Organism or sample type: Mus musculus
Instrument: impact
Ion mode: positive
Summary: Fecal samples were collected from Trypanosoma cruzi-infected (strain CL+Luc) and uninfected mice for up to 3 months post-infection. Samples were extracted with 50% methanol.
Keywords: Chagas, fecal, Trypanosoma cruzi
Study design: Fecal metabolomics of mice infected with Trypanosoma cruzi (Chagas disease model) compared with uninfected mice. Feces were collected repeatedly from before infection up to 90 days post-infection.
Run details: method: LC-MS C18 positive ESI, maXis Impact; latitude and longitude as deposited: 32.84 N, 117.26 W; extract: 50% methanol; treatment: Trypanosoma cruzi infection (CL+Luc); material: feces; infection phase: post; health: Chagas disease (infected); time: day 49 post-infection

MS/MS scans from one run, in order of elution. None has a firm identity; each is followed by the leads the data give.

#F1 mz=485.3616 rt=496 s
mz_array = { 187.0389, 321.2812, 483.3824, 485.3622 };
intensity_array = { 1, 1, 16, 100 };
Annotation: Ion formula C29H50NaO4+; adduct and structure open. This ion alone may not settle the call.

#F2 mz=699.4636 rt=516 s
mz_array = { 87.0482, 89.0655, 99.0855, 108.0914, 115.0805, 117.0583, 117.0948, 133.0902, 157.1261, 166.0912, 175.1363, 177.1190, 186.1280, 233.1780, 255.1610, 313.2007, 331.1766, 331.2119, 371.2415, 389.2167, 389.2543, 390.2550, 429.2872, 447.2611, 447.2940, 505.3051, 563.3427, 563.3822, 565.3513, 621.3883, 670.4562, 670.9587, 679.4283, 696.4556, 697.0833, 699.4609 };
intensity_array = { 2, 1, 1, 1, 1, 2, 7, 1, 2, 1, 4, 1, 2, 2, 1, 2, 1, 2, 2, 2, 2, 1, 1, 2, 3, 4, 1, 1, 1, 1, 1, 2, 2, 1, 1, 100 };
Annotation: Formula: undetermined. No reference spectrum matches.

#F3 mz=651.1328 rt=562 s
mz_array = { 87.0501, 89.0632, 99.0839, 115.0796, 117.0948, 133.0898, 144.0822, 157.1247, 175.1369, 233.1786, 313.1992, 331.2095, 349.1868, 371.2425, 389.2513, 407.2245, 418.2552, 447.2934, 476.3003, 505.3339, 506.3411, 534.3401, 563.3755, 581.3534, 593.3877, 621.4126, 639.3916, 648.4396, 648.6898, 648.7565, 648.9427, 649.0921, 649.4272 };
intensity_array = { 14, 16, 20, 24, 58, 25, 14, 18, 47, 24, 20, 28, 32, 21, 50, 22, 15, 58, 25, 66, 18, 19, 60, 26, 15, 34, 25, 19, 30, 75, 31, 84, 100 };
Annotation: Formula: undetermined. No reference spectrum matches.

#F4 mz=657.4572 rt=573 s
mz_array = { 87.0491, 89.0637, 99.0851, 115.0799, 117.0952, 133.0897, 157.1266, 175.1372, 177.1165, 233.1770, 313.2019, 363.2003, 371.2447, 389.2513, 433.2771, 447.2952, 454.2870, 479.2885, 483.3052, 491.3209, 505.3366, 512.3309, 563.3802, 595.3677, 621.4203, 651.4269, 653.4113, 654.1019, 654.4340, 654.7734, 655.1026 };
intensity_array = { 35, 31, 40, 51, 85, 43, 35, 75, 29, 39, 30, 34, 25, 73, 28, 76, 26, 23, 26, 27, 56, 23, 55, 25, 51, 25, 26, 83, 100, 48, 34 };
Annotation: Ion formula probably C34H66NaO10+. This spectrum alone may not be enough to confirm it. Much of the strong signal is not assigned to this ion.

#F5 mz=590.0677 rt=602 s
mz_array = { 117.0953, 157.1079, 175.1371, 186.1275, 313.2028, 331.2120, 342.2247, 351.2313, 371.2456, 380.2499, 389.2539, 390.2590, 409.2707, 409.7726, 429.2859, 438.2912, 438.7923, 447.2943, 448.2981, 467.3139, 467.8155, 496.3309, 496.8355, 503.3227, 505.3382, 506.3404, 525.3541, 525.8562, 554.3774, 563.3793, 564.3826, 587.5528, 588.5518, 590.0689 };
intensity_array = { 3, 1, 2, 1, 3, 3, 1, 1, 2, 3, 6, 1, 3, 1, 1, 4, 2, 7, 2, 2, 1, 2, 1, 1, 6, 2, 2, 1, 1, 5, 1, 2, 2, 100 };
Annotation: Reads as inorganic or metal-containing ion. A better scan would help confirm this.

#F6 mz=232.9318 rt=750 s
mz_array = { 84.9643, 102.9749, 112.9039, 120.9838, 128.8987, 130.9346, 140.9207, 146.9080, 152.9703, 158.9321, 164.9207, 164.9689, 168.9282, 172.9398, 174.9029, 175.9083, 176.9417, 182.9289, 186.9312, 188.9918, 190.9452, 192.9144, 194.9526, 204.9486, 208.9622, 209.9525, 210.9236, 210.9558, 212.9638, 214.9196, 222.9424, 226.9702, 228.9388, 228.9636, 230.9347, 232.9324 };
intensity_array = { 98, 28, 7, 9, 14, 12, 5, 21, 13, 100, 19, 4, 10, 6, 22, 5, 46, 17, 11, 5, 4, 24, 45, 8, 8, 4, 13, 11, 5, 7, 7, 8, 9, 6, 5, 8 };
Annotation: Reads as inorganic or metal-containing ion.
